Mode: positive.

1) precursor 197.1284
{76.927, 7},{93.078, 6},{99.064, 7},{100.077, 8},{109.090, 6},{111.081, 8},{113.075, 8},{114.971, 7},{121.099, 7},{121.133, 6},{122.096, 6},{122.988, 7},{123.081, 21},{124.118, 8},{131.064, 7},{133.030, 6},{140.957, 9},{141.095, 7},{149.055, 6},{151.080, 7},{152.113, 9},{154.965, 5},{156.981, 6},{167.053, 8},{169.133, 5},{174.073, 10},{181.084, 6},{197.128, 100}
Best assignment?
Best ion formula, uncertain: C10H17N2O2+. It comes off at 3.1 min.

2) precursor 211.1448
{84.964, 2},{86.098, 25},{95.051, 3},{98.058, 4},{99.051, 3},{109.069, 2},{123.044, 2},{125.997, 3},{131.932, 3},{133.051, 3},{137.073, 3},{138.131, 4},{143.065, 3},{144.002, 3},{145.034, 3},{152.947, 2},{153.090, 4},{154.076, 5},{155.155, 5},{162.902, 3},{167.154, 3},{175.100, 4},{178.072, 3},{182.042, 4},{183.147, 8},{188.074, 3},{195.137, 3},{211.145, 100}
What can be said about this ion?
Best ion formula, uncertain: C11H19N2O2+. It comes off at 3.4 min.

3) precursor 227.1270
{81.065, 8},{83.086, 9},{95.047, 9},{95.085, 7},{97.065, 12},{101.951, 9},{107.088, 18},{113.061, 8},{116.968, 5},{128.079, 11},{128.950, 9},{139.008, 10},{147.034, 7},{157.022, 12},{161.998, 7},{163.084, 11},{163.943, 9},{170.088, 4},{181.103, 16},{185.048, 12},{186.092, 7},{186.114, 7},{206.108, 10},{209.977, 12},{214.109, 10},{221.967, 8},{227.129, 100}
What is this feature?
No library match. No confident formula. Losses from the precursor: C5H8O4 to 95.085. Fragments with one fitting formula: 83.086 C6H11+. It comes off at 3.3 min.

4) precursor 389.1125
{79.048, 11},{130.097, 12},{134.966, 12},{145.053, 10},{149.043, 20},{153.038, 12} <C8H5F2N+•>,{167.059, 37} <C8H9NO3+•>,{177.053, 10} <C8H8F3O+>,{183.954, 13},{191.001, 30},{192.999, 16} <C6H2F3NO3+•>,{202.117, 12},{205.023, 10} <C7H4F3N2O2+ (C13H12O lost)>,{207.034, 47} <C10H6FNO3+•>,{208.040, 12},{209.013, 30},{223.066, 100} <C14H8FN2+ (C6H8F2O3 lost)>,{224.076, 14},{225.045, 86},{227.044, 17},{248.061, 11},{253.123, 10},{266.027, 12},{297.083, 14},{299.061, 36} <C16H9F2N2O2+ (C4H7FO lost)>,{300.064, 21},{317.024, 14},{365.913, 18}
What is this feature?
Best ion formula, uncertain: C20H16F3N2O3+. A better scan would help confirm this. It comes off at 3.3 min.

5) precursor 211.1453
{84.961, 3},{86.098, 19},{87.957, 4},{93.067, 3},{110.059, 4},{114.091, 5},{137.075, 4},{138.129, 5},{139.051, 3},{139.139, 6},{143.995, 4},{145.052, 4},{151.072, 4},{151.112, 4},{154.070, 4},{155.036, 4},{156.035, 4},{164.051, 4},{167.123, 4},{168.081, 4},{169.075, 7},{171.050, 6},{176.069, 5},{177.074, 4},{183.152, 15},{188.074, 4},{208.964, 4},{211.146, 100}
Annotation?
Best ion formula, uncertain: C11H19N2O2+. It comes off at 3.3 min.

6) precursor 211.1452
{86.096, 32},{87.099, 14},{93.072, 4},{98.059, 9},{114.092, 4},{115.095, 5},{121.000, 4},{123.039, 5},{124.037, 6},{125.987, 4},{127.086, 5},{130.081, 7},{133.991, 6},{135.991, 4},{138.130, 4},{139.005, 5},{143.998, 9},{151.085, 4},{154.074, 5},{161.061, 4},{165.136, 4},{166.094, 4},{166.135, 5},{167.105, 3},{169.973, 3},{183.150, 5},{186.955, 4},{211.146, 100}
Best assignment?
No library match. No confident formula. Losses from the precursor: CO to 183.150. Fragments with one fitting formula: 114.092 C6H12NO+, 86.096 C5H12N+. Commonly read as 86.096 (leucine or isoleucine immonium), though other structures fit. It comes off at 3.3 min.

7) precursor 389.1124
{81.069, 7} <C6H9+>,{97.102, 9},{149.050, 37},{162.001, 9},{165.051, 9} <C10H7F2+>,{167.057, 17} <C8H9NO3+•>,{178.964, 8},{179.000, 9},{187.097, 11},{199.026, 11},{207.032, 53},{209.014, 15},{223.067, 80},{224.069, 22},{225.045, 100},{226.047, 15},{227.022, 10},{239.009, 7},{249.996, 9},{266.024, 7},{268.982, 8},{281.056, 12} <C18H8F3+ (C2H8N2O3 lost)>,{283.048, 12} <C16H6F3N2+ (C4H10O3 lost)>,{297.097, 8},{299.066, 47} <C13H10F3N2O3+ (C7H6 lost)>,{309.067, 7} <C17H10FN2O3+ (C3H6F2 lost)>,{329.145, 8},{355.064, 13}
Best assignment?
Best ion formula, uncertain: C20H16F3N2O3+. It comes off at 3.2 min.
Possible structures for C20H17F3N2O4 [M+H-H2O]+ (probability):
  floctafenine, O=C(OCC(O)CO)c1ccccc1Nc1ccnc2c(C(F)(F)F)cccc12 (0.25)
  not listed (0.75)

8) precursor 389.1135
{84.081, 11} <C5H10N+>,{86.032, 12},{93.067, 12} <C2H9N2O2+>,{139.007, 12},{149.049, 38},{164.985, 10},{167.057, 12} <C8H9NO3+•>,{191.001, 42},{197.052, 11},{207.032, 80},{212.922, 15},{222.974, 14},{223.063, 100} <C14H9NO2+•>,{225.046, 91},{226.045, 27} <C11H8F2O3+•>,{227.040, 20} <C10H7F2NO3+•>,{262.984, 11},{265.018, 17},{281.044, 22} <C17H6F3N+•>,{284.028, 15},{295.014, 10},{297.084, 17},{299.064, 71},{300.074, 20} <C13H11F3N2O3+•>,{302.035, 12},{320.046, 12},{351.305, 11},{377.947, 12}
Annotation?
Best ion formula, uncertain: C20H16F3N2O3+. A better scan would help confirm this. It comes off at 3.4 min.
Possible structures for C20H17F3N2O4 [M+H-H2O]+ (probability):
  floctafenine, O=C(OCC(O)CO)c1ccccc1Nc1ccnc2c(C(F)(F)F)cccc12 (0.24)
  not listed (0.76)

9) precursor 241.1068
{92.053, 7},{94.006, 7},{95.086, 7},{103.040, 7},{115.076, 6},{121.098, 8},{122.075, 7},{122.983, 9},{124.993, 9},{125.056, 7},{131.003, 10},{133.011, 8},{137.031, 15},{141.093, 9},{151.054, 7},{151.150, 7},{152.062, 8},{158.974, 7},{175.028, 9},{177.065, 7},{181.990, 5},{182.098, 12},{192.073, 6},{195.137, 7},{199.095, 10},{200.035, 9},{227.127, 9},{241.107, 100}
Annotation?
Best ion formula, uncertain: C12H17O5+. Another ion of the same compound would help confirm this. It comes off at 3.4 min.

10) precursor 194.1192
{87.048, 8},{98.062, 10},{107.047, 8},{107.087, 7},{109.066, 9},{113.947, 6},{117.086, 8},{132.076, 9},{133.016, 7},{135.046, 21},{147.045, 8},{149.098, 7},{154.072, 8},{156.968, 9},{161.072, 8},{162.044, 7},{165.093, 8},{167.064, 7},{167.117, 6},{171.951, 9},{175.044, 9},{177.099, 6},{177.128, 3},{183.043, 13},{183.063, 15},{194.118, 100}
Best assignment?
Best ion formula, uncertain: C11H16NO2+. A better scan would help confirm this. It comes off at 3.3 min.

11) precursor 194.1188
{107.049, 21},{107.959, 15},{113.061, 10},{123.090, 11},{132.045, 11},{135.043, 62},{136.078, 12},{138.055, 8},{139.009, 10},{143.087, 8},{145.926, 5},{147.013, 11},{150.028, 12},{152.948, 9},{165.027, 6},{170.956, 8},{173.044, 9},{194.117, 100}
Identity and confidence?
Composition C11H16NO2+; not identified further. A better scan would help confirm this. It comes off at 3.3 min.

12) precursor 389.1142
{86.095, 7},{121.065, 9} <C8H9O+>,{124.998, 7} <C4HN2O3+>,{140.011, 9},{147.087, 7},{149.046, 9},{167.057, 7},{171.070, 7},{187.028, 7},{190.999, 20},{192.006, 9},{203.109, 6},{207.033, 43},{208.027, 6},{209.012, 42},{210.016, 7},{210.921, 6},{223.065, 100} <C11H10FNO3+•>,{224.066, 11},{225.046, 78} <C13H6FN2O+ (C7H10F2O2 lost)>,{226.066, 12},{227.044, 18},{236.969, 7},{250.970, 8},{281.056, 19} <C18H8F3+ (C2H8N2O3 lost)>,{284.960, 7},{285.013, 18},{299.069, 16} <C18H10F3O+ (C2H6N2O2 lost)>
Best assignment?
Best ion formula, uncertain: C20H16F3N2O3+. A better scan would help confirm this. It comes off at 3.2 min.

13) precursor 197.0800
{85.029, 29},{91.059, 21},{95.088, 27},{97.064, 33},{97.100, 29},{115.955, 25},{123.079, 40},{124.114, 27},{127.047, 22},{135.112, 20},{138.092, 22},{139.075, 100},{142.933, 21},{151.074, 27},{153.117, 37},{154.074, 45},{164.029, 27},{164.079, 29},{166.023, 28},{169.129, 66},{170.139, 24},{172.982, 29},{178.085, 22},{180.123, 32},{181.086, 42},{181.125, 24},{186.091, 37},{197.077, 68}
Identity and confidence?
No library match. No confident formula. Losses from the precursor: HNCO to 154.074, CH2O2 to 151.074, C2H2O3 to 123.079. Fragments with one fitting formula: 85.029 C4H5O2+. It comes off at 3.1 min.

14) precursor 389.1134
{91.059, 10},{120.057, 10},{139.011, 11},{149.026, 10},{151.023, 11} <C8H3F2N+•>,{159.042, 9} <C8H6F3+>,{164.987, 12},{167.057, 26} <C8H9NO3+•>,{191.003, 61},{205.955, 16},{207.032, 80},{208.035, 12},{209.010, 17},{211.017, 16},{211.104, 12},{221.113, 11},{223.065, 100} <C11H10FNO3+•>,{224.066, 16},{225.043, 94} <C13H7NO3+•>,{226.042, 14},{227.019, 15},{227.042, 16},{248.991, 10},{264.969, 10},{281.907, 10},{285.015, 16},{299.059, 31},{354.041, 11}
Identity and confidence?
Best ion formula, uncertain: C20H16F3N2O3+. A better scan would help confirm this. It comes off at 3.1 min.

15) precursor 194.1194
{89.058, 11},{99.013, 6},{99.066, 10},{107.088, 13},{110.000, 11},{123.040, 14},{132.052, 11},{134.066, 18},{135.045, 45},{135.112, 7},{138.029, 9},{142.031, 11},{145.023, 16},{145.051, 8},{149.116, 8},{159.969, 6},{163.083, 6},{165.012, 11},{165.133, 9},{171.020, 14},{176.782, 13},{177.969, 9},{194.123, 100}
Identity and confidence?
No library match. No confident formula. Losses from the precursor: C3H9N to 135.045. It comes off at 3.2 min.

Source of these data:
MS platform: maXis
Run type: blank
Method: maXis
Data set: UCSF E lenta cultures of 30 isolates
Keywords: culture
